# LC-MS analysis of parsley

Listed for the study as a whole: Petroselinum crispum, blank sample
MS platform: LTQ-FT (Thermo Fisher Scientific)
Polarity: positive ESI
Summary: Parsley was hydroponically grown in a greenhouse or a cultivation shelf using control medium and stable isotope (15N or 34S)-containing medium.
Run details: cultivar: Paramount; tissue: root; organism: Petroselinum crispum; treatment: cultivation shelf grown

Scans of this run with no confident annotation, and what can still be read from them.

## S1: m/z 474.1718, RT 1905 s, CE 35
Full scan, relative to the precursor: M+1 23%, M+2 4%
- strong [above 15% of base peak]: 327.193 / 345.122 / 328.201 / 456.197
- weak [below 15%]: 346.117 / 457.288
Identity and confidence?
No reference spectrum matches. Candidate ion formulas, none certain: C22H29NNaO9+ 0.16.

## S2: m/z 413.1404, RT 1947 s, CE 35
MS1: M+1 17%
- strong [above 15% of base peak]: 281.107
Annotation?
Best ion formula, uncertain: C15H21N6O8+. A better scan would help confirm this.

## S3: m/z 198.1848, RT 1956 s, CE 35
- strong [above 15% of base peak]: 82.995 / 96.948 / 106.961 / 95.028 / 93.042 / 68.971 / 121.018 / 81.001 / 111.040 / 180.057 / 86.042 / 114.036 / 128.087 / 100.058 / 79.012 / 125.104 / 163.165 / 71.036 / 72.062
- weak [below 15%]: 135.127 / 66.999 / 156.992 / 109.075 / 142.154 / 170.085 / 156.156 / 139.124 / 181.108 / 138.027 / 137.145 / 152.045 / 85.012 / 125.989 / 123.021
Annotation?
Best ion formula, uncertain: C12H24NO+. Much of the strong signal is not assigned to this ion.

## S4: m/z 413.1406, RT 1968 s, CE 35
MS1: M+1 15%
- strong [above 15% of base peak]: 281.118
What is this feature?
Best ion formula, uncertain: C15H21N6O8+. A better scan would help confirm this. Much of the strong signal is not assigned to this ion.

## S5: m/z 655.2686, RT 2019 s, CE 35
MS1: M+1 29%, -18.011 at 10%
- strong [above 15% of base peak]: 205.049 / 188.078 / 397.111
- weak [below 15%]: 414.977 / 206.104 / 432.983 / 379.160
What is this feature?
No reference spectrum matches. No formula scored well.

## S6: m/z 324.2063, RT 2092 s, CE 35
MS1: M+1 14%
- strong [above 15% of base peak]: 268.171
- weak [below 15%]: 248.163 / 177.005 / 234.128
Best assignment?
Best ion formula, uncertain: C20H26N3O+. A better scan would help confirm this.
Annotated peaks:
- m/z 268.171 C18H22NO+ (loss of C2H4N2)
- m/z 234.128 C17H16N+ (loss of C3H10N2O)

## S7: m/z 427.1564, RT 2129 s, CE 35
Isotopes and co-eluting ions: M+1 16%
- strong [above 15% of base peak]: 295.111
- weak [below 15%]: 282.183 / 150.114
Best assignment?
Best ion formula, uncertain: C18H28NaO10+. A better scan would help confirm this. Much of the strong signal is not assigned to this ion.

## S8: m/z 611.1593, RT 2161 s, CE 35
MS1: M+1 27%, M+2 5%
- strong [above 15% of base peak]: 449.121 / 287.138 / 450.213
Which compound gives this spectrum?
The ion is C27H31O16+. A better scan would help confirm this.

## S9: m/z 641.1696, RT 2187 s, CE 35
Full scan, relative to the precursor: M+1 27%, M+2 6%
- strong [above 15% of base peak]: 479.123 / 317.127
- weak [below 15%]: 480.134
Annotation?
Best ion formula, uncertain: C28H33O17+.

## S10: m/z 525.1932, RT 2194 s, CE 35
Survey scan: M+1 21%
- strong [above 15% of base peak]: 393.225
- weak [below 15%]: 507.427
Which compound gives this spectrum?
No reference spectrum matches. Candidate ion formulas, none certain: C29H33O7S+ 0.36; C23H34NaO12+ 0.26.

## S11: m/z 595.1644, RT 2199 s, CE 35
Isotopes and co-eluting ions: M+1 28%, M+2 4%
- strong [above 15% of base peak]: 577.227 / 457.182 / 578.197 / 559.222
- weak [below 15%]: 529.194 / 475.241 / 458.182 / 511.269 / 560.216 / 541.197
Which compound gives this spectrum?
Best ion formula, uncertain: C27H31O15+. A better scan would help confirm this. Much of the strong signal is not assigned to this ion.

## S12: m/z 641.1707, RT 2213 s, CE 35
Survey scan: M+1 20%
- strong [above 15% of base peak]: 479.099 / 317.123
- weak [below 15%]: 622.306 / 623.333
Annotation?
Best ion formula, uncertain: C28H33O17+. A better scan would help confirm this.
Annotated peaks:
- m/z 479.099 C25H19O10+ (loss of C3H14O7)
- m/z 317.123 C14H21O8+

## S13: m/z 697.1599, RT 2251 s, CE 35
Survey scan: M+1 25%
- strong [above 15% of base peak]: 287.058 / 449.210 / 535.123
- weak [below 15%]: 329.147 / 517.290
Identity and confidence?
Best ion formula, uncertain: C30H33O19+. A better scan would help confirm this.

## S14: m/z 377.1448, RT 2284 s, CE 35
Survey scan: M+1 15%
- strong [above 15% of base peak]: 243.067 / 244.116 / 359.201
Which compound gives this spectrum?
[M+H]+ of C17H20N4O6; best candidate, uncertain: Riboflavin, Cc1cc2nc3c(=O)[nH]c(=O)nc-3n(CC(O)C(O)C(O)CO)c2cc1C. A better scan would help confirm this.
Annotated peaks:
- m/z 244.116 C9H16N4O4+•
Possible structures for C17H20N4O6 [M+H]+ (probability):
- Riboflavin, Cc1cc2nc3c(=O)[nH]c(=O)nc-3n(CC(O)C(O)C(O)CO)c2cc1C, p=0.60
- none of these, p=0.40

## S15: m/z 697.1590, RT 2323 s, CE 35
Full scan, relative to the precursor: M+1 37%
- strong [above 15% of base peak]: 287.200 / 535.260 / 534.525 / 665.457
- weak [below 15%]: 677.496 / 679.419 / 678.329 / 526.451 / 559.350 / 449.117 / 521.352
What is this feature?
Best ion formula, uncertain: C30H33O19+. A better scan would help confirm this. Much of the strong signal is not assigned to this ion.

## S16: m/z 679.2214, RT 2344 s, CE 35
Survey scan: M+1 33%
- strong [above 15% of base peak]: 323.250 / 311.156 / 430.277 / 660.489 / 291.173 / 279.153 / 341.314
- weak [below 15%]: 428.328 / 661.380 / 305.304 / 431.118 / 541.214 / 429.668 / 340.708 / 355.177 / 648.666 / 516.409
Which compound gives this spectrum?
Best ion formula, uncertain: C30H40NaO16+. A better scan would help confirm this. Much of the strong signal is not assigned to this ion.
